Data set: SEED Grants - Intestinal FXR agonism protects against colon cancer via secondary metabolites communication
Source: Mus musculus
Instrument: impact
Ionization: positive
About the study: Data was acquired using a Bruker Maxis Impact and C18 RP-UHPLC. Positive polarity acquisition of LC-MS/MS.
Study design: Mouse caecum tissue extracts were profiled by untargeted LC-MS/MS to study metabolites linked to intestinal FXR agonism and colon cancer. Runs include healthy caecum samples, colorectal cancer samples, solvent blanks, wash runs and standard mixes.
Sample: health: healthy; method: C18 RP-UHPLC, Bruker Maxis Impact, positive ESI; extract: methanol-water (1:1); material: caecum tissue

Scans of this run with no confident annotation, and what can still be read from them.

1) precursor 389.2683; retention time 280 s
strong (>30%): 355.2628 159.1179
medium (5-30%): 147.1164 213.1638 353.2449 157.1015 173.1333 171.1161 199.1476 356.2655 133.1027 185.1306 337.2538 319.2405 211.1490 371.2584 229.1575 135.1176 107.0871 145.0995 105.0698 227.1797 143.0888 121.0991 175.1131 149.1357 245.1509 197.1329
The ion is C24H37O4+.

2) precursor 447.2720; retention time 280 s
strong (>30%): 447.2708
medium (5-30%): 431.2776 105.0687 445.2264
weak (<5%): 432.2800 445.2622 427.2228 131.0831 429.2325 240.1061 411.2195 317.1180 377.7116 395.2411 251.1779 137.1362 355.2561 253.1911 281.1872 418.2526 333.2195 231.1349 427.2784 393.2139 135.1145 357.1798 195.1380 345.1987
Tentative composition C24H40NaO6+.

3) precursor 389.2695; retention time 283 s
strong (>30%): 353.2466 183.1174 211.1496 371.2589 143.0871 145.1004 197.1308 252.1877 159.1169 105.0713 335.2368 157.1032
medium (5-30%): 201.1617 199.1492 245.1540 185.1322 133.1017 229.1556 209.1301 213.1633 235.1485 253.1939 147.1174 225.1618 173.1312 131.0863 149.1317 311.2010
[M+H-2H2O]+ of C24H40O6; probably CC(CCC(=O)O)C1CCC2C3C(O)C(O)C4CC(O)CCC4(C)C3CC(O)C12C or a near isomer.

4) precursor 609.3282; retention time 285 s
strong (>30%): 166.0863 [C9H12NO2+] 168.1026 [C9H14NO2+] 148.0755 [C9H10NO+] 293.1869 [C16H25N2O3+]
medium (5-30%): 291.1714 [C16H23N2O3+] 273.1609 [C16H21N2O2+] 275.1762 [C16H23N2O2+] 150.0926 180.1029 [C10H14NO2+] 276.1795 292.1732 149.0763 294.1932 231.1475 484.2388 233.1681 108.0810 [C7H10N+] 367.2216 [C19H31N2O5+]
weak (<5%): 167.0867 438.2338 291.2135 275.1447 217.0866 253.2016 194.0970 104.0583 195.1263 484.7145
Likely formula C33H44N4O7 ([M+H]+, ion C33H45N4O7+). Likely class: Tetrapyrroles and derivatives.
Chance of each structure for C33H44N4O7 [M+H]+: CCC1=C(C)C(Cc2[nH]c(Cc3[nH]c(CC4NC(=O)C(C)=C4CCO)c(C)c3CCC(=O)O)c(CCC(=O)O)c2C)NC1=O (10%) | none of these (90%)

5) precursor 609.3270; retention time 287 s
strong (>30%): 166.0848 [C7H10N4O+•] 168.1024 [C9H14NO2+] 293.1866 [C16H25N2O3+] 148.0763 [C9H10NO+]
medium (5-30%): 291.1716 275.1753 [C16H23N2O2+] 150.0911 [C9H12NO+] 273.1596 [C16H21N2O2+] 167.0887 484.2411 294.1931 292.1767 169.1079 180.1019 [C10H14NO2+] 108.0812 [C7H10N+] 482.2288 [C26H32N3O6+] 341.1393 [C20H21O5+] 466.2410 287.1402 [C16H19N2O3+] 609.3291 [C33H45N4O7+ precursor]
weak (<5%): 299.1332 359.1623 295.1916 347.1679 152.0698 274.1716 485.2553 370.2106
Likely formula C33H44N4O7 ([M+H]+, ion C33H45N4O7+). Likely class: Tetrapyrroles and derivatives.
Chance of each structure for C33H44N4O7 [M+H]+: CCC1=C(C)C(Cc2[nH]c(Cc3[nH]c(CC4NC(=O)C(C)=C4CCO)c(C)c3CCC(=O)O)c(CCC(=O)O)c2C)NC1=O (10%) | none of these (90%)

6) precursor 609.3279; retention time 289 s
strong (>30%): 168.1008 [C7H12N4O+•] 293.1846 275.1749 [C16H23N2O2+]
medium (5-30%): 150.0943 447.2444 [C31H31N2O+] 180.1031 167.0847 [C13H11+] 359.1595 [C19H23N2O5+] 294.1881 303.1745 [C22H23O+] 344.1676 465.2432 148.0740 159.0934 108.0795 348.1612 347.1686 [C14H25N3O7+•] 166.0816 [C4H12N3O4+] 286.1298 291.1758 468.2510 543.6280 301.1622 158.0621 218.1402 345.1427 127.0869 [C6H11N2O+] 328.1424
Likely formula C33H44N4O7 ([M+H]+, ion C33H45N4O7+). Likely class: Tetrapyrroles and derivatives. A better scan would help confirm this.

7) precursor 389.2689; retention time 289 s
strong (>30%): 355.2627 159.1168 [C12H15+] 173.1320 [C13H17+] 353.2458 147.1166 [C11H15+]
medium (5-30%): 199.1480 [C15H19+] 161.1336 185.1319 [C14H17+] 213.1644 [C16H21+] 356.2676 133.1016 [C10H13+] 175.1110 [C12H15O+] 145.1012 [C11H13+] 335.2368 [C24H31O+ loss of 3 H2O] 177.1275 [C12H17O+] 121.1014 [C9H13+] 131.0841 254.2036 [C19H26+•] 149.1330 [C11H17+] 337.2511 105.0700 [C8H9+] 195.1388 [C12H19O2+] 175.1475 [C13H19+] 373.2739 135.1167 [C10H15+] 107.0862 [C8H11+] 215.1805 187.1490 [C14H19+]
The ion is C24H37O4+. Likely class: Steroids and steroid derivatives.

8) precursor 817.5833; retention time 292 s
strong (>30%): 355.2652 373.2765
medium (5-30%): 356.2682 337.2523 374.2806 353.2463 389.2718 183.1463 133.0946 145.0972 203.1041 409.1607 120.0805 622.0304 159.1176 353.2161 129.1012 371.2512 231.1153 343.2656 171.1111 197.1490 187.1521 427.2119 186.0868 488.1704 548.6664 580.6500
Tentative composition C48H81O10+.

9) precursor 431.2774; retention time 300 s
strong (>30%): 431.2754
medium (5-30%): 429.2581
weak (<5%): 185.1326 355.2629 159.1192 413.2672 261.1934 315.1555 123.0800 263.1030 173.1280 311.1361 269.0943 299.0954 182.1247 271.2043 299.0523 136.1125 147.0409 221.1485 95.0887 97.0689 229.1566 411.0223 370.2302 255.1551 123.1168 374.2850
The ion is C24H40NaO5+. A better scan would help confirm this.

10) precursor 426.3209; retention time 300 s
strong (>30%): 355.2642 [C24H35O2+ loss of H9NO3]
medium (5-30%): 159.1161 [C12H15+] 356.2679 373.2749 [C24H37O3+ loss of 2 H2O + NH3] 261.1874 213.1610 147.1162 [C11H15+] 195.1398 145.0986 161.1316 [C12H17+] 245.1579 337.2509 107.0875 227.1766 247.1685 149.1324 [C11H17+] 105.0713 211.1477 [C16H19+] 121.1031 199.1532 173.1294 201.1734 207.1412 185.1317 [C14H17+] 241.1934 338.2570
weak (<5%): 175.1504 254.2068
[M+NH4]+ of C24H40O5; probably cholic acid, CC(CCC(=O)O)C1CCC2C3C(O)CC4CC(O)CCC4(C)C3CC(O)C12C or a near isomer. Likely class: Steroids and steroid derivatives.
Chance of each structure for C24H40O5 [M+NH4]+: cholic acid, CC(CCC(=O)O)C1CCC2C3C(O)CC4CC(O)CCC4(C)C3CC(O)C12C (38%) | 1beta,3alpha,7alpha-Trihydroxy-5beta-cholan-24-oic Acid, CC(CCC(=O)O)C1CCC2C3C(O)CC4CC(O)CC(O)C4(C)C3CCC12C (15%) | Muricholic acid, CC(CCC(=O)O)C1CCC2C3C(O)C(O)C4CC(O)CCC4(C)C3CCC12C (12%) | avicholic acid, CC(CCC(=O)O)C1C(O)CC2C3C(O)CC4CC(O)CCC4(C)C3CCC21C (4%) | none of these (31%)

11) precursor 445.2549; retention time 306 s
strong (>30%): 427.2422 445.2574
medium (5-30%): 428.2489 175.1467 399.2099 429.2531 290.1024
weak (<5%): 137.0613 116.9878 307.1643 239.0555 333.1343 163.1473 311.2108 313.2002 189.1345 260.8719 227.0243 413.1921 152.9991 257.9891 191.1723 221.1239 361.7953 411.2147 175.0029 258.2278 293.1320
Tentative composition C24H38NaO6+. A better scan would help confirm this.

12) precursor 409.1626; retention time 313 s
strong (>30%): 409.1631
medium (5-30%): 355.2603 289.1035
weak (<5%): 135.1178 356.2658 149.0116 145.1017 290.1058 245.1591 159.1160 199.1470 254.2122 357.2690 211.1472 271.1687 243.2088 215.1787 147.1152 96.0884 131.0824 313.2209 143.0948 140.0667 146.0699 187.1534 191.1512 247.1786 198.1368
Tentative composition C22H26NaO6+. A better scan would help confirm this.

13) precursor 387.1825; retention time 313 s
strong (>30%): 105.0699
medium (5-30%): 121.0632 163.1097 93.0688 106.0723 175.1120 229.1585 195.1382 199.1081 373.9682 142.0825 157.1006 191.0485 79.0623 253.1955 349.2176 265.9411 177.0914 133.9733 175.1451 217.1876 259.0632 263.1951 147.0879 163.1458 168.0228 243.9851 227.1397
Fragments with one fitting formula: 157.1006 C12H13+, 105.0699 C8H9+.

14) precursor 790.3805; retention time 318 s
strong (>30%): 105.0701 [C8H9+] 409.1627 387.1813 [C22H27O6+] 121.0648 [C8H9O+] 267.1240
medium (5-30%): 388.1833 147.0669 410.1675 106.0733 389.1855 129.0547 [C6H9O3+] 111.0453 268.1291
weak (<5%): 281.1050 110.0700 122.0687 245.1315 119.0473 409.0854 408.1070 577.7248 550.9714 180.1008 654.0649 86.0947 404.2014 129.1031 136.0697
Tentative composition C44H56NO12+. This ion alone may not settle the call.

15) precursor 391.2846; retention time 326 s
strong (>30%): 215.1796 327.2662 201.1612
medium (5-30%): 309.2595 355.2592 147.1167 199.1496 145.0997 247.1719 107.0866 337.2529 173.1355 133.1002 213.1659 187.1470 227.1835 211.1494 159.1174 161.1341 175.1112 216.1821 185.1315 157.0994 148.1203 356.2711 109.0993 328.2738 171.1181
The ion is C24H39O4+. A better scan would help confirm this.

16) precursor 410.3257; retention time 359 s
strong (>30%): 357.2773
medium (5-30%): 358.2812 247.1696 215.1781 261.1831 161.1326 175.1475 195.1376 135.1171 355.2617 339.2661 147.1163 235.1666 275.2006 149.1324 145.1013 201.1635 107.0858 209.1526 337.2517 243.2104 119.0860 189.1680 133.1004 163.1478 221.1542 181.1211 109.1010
The ion is C24H44NO4+.

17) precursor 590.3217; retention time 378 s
strong (>30%): 531.2473 [C27H41NaO7P+ loss of C3H9N] 146.9821 [C2H5NaO4P+] 532.2494
medium (5-30%): 385.2742 [C25H37O3+] 407.2558 104.1066 [C5H14NO+] 184.0667 590.3255 [C30H50NNaO7P+ precursor] 200.0415 277.2141 [C16H30NaO2+] 185.1325 [C14H17+] 166.0594 520.3393 91.0550 [C7H7+] 503.1878 368.9784 147.1125 435.0518 157.0995 473.2095 185.0718 358.0702 531.1977 497.1377 507.7814
weak (<5%): 258.1414 588.2520 470.3637
A weak lead: LPC 22:6, C30H50NO7P, [M+Na]+.

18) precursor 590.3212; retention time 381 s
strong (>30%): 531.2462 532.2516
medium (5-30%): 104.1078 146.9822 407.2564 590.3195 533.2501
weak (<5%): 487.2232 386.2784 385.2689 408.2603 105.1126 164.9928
The ion is C30H50NNaO7P+.

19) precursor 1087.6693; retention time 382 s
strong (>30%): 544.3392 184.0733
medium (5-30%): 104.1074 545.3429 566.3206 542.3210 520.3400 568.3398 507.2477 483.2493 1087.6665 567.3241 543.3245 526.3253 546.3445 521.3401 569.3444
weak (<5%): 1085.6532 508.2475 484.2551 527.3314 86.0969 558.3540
The ion is C56H101N2O14P2+. Much of the strong signal is not assigned to this ion.
